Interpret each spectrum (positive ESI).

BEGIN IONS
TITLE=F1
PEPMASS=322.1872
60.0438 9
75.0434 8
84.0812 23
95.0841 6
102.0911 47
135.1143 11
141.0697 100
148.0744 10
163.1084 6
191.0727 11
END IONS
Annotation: Fragments with one fitting formula: 141.0697 C11H9+, 84.0812 C5H10N+, 75.0434 C3H7O2+, 60.0438 C2H6NO+. Often a marker: 84.0812 (lysine or pipecolate immonium); isomers are possible. No confident formula. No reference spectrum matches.

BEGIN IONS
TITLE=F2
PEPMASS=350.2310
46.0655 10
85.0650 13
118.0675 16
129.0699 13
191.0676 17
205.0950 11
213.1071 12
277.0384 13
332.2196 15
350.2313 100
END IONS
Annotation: Tentative composition C20H32NO4+.

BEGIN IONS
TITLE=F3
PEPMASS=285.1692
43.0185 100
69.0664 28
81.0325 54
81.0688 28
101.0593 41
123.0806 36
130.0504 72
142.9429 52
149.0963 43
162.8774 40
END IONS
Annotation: [M+H]+ of C15H24O5; best candidate, uncertain: Dihydroartemisinin, CC1CCC2C(C)C(O)OC3OC4(C)CCC1C32OO4.

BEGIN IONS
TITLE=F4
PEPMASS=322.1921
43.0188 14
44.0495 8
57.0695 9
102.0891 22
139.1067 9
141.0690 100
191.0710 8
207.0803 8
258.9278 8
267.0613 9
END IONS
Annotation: Fragments with one fitting formula: 141.0690 C11H9+, 57.0695 C4H9+, 44.0495 C2H6N+. Candidate ion formulas, none certain: C20H24N3O+ 0.23. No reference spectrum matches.

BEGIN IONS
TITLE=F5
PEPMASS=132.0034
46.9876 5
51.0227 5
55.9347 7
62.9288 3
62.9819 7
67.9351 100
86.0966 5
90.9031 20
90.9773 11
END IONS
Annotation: Reads as inorganic or metal-containing ion. Estimated probability 0.80.

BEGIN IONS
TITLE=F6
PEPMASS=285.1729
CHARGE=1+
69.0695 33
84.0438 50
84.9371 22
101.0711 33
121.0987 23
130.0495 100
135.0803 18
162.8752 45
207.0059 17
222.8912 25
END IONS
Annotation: Fragments with one fitting formula: 135.0803 C9H11O+, 101.0711 C4H9N2O+, 84.0438 C4H6NO+, 69.0695 C5H9+. Often a marker: 84.0438 (glutamate or glutamine fragment); isomers are possible. No confident formula. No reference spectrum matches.

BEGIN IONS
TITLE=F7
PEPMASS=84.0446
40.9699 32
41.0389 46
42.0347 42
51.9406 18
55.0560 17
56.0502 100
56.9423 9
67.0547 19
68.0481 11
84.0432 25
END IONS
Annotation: Mass differences fit CO to 56.0502, C2H2O to 42.0347, HNCO to 41.0389. Fragments with one fitting formula: 56.0502 C3H6N+, 41.0389 C3H5+. No confident formula. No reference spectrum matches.

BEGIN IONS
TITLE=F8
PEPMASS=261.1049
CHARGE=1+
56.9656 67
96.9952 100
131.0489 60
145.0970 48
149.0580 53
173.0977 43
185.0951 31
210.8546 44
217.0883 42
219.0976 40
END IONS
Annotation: Fragments with one fitting formula: 145.0970 C6H13N2O2+. No confident formula. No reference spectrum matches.

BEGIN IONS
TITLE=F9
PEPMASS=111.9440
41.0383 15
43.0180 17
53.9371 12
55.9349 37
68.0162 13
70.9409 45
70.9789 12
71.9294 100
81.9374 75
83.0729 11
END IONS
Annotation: Reads as inorganic or metal-containing ion. Estimated probability 0.80.

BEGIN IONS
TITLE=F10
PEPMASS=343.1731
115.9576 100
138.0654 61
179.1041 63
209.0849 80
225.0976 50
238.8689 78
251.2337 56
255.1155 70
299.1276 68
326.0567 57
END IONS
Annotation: Fragments with one fitting formula: 138.0654 C6H8N3O+. No confident formula. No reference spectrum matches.

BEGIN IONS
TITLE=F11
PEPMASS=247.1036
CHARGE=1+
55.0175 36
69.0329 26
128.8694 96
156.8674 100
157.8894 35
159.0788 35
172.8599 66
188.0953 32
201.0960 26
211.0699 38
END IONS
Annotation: Fragments with one fitting formula: 55.0175 C3H3O+. No confident formula. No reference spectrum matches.

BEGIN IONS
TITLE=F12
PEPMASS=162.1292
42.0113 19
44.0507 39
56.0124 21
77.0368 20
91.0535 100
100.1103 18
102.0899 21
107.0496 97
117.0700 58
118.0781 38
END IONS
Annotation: Fragments with one fitting formula: 117.0700 C9H9+. No confident formula. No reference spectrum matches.

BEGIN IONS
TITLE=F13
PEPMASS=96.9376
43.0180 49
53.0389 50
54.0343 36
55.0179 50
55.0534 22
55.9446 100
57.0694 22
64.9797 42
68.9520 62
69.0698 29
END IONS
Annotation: No confident formula. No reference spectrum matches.

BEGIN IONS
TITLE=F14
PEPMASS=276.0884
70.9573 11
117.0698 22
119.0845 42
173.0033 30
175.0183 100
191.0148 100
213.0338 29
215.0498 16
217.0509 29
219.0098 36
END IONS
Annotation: Fragments with one fitting formula: 119.0845 C9H11+, 117.0698 C9H9+. No confident formula. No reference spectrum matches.

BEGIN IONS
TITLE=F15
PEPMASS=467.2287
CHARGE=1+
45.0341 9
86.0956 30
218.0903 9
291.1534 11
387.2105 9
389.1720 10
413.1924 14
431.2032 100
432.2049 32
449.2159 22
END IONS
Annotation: Fragments with one fitting formula: 86.0956 C5H12N+, 45.0341 C2H5O+. Often a marker: 86.0956 (leucine or isoleucine immonium); isomers are possible. No confident formula. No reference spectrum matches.

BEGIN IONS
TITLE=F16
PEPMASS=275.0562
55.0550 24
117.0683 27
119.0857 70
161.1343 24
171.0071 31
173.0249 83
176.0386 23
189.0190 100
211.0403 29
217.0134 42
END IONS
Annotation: Mass differences fit CH2O2 + H2O to 211.0403. Fragments with one fitting formula: 55.0550 C4H7+. No confident formula. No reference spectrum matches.

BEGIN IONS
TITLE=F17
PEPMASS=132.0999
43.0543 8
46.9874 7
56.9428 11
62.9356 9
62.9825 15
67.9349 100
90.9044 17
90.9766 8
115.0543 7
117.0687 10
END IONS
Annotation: No confident formula. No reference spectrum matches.

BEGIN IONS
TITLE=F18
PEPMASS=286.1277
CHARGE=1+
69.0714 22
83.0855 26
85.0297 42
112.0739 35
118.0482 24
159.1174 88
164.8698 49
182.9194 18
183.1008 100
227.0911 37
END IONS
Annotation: Tentative composition C13H20NO6+.

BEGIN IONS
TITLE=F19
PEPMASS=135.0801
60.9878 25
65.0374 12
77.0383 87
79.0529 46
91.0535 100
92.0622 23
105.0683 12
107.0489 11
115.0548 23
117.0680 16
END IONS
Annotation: Likely formula C9H10O ([M+H]+, ion C9H11O+). Estimated probability 0.83.
Ranked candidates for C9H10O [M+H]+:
  Phenylacetone, CC(=O)Cc1ccccc1: 14%
  4-Ethylbenzaldehyde, CCc1ccc(C=O)cc1: 14%
  isochromane, c1ccc2c(c1)CCOC2: 7%
  none of these: 65%
Peaks:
  77.0383 C6H5+
  91.0535 C7H7+
  92.0622 C7H8+•
  107.0489 C7H7O+

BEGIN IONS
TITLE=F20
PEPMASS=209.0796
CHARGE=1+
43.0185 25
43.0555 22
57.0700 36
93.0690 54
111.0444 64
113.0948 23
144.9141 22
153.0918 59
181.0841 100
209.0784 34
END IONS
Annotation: Tentative composition C11H13O4+.

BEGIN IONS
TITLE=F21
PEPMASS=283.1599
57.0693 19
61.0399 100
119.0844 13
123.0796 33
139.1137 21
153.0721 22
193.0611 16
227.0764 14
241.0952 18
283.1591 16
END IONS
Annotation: Fragments with one fitting formula: 57.0693 C4H9+. No confident formula. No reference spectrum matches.

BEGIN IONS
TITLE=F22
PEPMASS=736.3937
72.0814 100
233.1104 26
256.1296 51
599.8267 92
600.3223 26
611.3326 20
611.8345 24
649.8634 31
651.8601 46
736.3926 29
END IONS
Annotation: Fragments with one fitting formula: 72.0814 C4H10N+. No confident formula. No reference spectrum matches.

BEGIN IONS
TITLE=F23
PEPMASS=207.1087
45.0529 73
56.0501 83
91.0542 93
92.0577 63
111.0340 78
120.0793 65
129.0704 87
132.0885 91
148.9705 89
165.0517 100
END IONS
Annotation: No confident formula. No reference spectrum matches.

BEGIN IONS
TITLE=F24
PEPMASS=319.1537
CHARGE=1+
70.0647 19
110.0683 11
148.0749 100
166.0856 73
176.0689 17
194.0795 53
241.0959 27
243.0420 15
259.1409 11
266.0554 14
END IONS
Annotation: Fragments with one fitting formula: 70.0647 C4H8N+. Often a marker: 70.0647 (proline immonium); isomers are possible. No confident formula. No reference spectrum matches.

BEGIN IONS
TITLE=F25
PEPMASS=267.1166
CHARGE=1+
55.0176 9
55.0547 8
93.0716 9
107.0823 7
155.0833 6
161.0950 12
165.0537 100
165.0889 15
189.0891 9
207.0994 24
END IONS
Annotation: Fragments with one fitting formula: 55.0547 C4H7+, 55.0176 C3H3O+. No confident formula. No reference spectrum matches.

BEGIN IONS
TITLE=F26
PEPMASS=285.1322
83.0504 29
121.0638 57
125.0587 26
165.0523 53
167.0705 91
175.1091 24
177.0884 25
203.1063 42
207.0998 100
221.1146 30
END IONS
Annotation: No confident formula. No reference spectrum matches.

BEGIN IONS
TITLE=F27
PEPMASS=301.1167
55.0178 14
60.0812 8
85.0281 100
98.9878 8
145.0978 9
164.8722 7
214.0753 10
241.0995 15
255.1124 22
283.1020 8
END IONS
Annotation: Mass differences fit CH2O2 to 255.1124. Fragments with one fitting formula: 85.0281 C4H5O2+, 60.0812 C3H10N+, 55.0178 C3H3O+. Often a marker: 85.0281 (the acylcarnitine marker); isomers are possible. No confident formula. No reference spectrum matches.

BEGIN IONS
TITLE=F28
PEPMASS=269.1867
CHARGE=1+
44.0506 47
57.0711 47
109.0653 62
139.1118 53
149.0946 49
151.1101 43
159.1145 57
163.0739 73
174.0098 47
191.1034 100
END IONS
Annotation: Fragments with one fitting formula: 139.1118 C9H15O+, 109.0653 C7H9O+. No confident formula. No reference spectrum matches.

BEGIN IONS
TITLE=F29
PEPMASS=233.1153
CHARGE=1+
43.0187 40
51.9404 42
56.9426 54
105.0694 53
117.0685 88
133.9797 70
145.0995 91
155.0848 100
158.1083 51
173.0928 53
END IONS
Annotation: Tentative composition C14H17O3+. This spectrum alone may not be enough to confirm it. Much of the strong signal is not assigned to this ion.

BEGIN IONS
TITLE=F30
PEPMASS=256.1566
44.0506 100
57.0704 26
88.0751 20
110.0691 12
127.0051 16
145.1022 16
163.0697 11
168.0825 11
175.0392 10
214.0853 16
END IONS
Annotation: Fragments with one fitting formula: 57.0704 C4H9+. No confident formula. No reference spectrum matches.

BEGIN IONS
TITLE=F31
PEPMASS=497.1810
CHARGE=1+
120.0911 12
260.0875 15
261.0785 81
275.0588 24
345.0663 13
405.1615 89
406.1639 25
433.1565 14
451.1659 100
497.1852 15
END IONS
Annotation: No confident formula. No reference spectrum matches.

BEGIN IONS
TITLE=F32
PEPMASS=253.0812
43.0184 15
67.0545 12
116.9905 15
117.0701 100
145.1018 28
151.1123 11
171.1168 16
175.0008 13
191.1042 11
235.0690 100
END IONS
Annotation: Fragments with one fitting formula: 67.0545 C5H7+, 43.0184 C2H3O+. No confident formula. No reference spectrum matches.

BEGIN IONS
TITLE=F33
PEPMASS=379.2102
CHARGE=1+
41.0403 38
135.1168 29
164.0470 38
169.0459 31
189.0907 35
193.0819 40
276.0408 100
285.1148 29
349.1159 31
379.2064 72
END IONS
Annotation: Fragments with one fitting formula: 135.1168 C10H15+. No confident formula. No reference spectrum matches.

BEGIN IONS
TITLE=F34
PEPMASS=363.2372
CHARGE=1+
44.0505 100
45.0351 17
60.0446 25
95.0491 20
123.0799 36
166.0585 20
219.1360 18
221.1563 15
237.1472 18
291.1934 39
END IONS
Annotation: Fragments with one fitting formula: 95.0491 C6H7O+, 60.0446 C2H6NO+. No confident formula. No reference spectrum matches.

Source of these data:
Organism: Homo sapiens
Instrument: 6545 Q-TOF LC/MS
Title: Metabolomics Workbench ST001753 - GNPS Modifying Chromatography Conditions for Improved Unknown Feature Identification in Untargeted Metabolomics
Tags: GNPS
